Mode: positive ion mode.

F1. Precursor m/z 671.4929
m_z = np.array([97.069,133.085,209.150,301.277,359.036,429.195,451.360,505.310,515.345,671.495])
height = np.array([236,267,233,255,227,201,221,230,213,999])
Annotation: Tentative composition C34H71O12+. This scan alone may not settle the call. tR 397 s.

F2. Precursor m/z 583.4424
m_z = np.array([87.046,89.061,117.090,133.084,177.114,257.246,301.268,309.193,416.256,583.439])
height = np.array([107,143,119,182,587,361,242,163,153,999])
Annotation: Composition C30H63O10+; not identified further. tR 397 s.

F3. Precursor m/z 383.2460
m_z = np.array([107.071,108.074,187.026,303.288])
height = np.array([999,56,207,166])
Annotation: Likely 2-(2-tetradecoxyethoxy)ethyl hydrogen sulfate, CCCCCCCCCCCCCCOCCOCCOS(=O)(=O)O or a close isomer (C18H38O6S, [M+H]+). Confidence 0.75. tR 398 s.
Peaks:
m/z 303.288 C18H39O3+ (loss of SO3)
m/z 187.026 C4H11O6S+
m/z 107.071 C4H11O3+
Ranked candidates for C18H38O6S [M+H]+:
2-(2-tetradecoxyethoxy)ethyl hydrogen sulfate, CCCCCCCCCCCCCCOCCOCCOS(=O)(=O)O, p=0.75
something else, p=0.25

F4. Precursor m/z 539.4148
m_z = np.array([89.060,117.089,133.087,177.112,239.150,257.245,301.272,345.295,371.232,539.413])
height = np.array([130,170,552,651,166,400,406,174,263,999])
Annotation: Ion C28H59O9+, likely [M+H]+ of C28H58O9; structure open. tR 399 s.

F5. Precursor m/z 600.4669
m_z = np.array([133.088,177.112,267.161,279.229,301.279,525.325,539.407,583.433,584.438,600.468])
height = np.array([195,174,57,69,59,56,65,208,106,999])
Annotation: Composition C30H66NO10+; not identified further. tR 399 s.

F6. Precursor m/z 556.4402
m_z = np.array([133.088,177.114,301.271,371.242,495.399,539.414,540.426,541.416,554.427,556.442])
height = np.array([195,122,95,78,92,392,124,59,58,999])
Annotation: Tentative composition C28H62NO9+. Confidence 0.90. tR 400 s.
Peaks:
m/z 556.442 C28H62NO9+ (precursor)
m/z 539.414 C28H59O9+ (loss of NH3)
m/z 301.271 C18H37O3+

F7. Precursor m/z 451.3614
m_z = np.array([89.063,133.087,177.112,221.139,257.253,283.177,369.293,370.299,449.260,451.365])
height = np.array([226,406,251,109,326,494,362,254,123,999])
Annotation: Composition C24H51O7+; not identified further. This scan alone may not settle the call. tR 400 s.

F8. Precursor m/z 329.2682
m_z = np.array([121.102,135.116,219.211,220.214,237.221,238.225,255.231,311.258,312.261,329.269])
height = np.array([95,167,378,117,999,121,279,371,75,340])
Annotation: Probably MG 16:1, C19H36O4, as [M+H]+. Confidence 0.77. tR 401 s.
Peaks:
m/z 329.269 C19H37O4+ (precursor)
m/z 311.258 C19H35O3+ (loss of H2O)
m/z 255.231 C16H31O2+ (loss of C3H6O2)
m/z 237.221 C16H29O+ (loss of C3H8O3)
m/z 219.211 C16H27+
m/z 135.116 C10H15+
m/z 121.102 C9H13+

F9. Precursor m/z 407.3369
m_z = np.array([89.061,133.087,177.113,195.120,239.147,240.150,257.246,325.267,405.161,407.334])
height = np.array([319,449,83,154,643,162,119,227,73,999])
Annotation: Likely Laureth-5, CCCCCCCCCCCCOCCOCCOCCOCCOCCO or a close isomer (C22H46O6, [M+H]+). This scan alone may not settle the call. Confidence 0.70. tR 401 s.
Peaks:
m/z 407.334 C22H47O6+ (precursor)
m/z 257.246 C16H33O2+
m/z 239.147 C10H23O6+
Ranked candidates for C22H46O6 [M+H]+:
Laureth-5, CCCCCCCCCCCCOCCOCCOCCOCCOCCO, p=0.38
something else, p=0.62

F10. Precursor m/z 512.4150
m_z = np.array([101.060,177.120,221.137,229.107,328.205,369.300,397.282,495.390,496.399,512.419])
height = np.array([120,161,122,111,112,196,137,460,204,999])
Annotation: Composition C26H58NO8+; not identified further. This scan alone may not settle the call. tR 402 s.

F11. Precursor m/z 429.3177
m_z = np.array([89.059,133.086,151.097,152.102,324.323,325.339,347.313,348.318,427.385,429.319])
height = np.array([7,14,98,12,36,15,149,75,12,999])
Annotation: Ion C22H46NaO6+, likely [M+Na]+ of C22H46O6; structure open. This ion alone may not settle the call. Confidence 0.90. tR 402 s.
Peaks:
m/z 429.319 C22H46NaO6+ (precursor)
m/z 347.313 C20H43O4+ (loss of C2H3NaO2)
m/z 151.097 C6H15O4+

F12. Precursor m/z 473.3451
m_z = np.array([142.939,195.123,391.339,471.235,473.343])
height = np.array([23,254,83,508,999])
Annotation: Tentative composition C24H50NaO7+. This ion alone may not settle the call. tR 403 s.

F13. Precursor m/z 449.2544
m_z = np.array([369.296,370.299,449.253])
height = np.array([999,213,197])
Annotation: Likely 2-[2-(2-tetradecoxyethoxy)ethoxy]ethyl hydrogen sulfate, CCCCCCCCCCCCCCOCCOCCOCCOS(=O)(=O)O or a close isomer (C20H42O7S, [M+Na]+). Confidence 0.79. tR 404 s.
Peaks:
m/z 449.253 C20H42NaO7S+ (precursor)
m/z 369.296 C20H42NaO4+ (loss of SO3)
Ranked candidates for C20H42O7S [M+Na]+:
2-[2-(2-tetradecoxyethoxy)ethoxy]ethyl hydrogen sulfate, CCCCCCCCCCCCCCOCCOCCOCCOS(=O)(=O)O, p=0.79
something else, p=0.21

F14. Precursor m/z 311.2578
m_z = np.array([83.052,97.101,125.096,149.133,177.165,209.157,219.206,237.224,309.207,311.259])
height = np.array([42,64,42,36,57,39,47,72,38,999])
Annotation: Ion C19H35O3+, likely [M+H]+ of C19H34O3; structure open. tR 404 s.

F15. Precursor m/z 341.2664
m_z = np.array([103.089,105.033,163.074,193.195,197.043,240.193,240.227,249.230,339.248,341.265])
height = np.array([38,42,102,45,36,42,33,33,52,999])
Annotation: Tentative composition C20H37O4+. This scan alone may not settle the call. tR 404 s.

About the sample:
Species: Homo sapiens
MS platform: maXis
Preparation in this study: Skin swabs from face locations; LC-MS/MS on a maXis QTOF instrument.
Material: facial skin swab
Time: day 1, 24 hours after first use
Treatment: Colgate facial cleanser
Dataset: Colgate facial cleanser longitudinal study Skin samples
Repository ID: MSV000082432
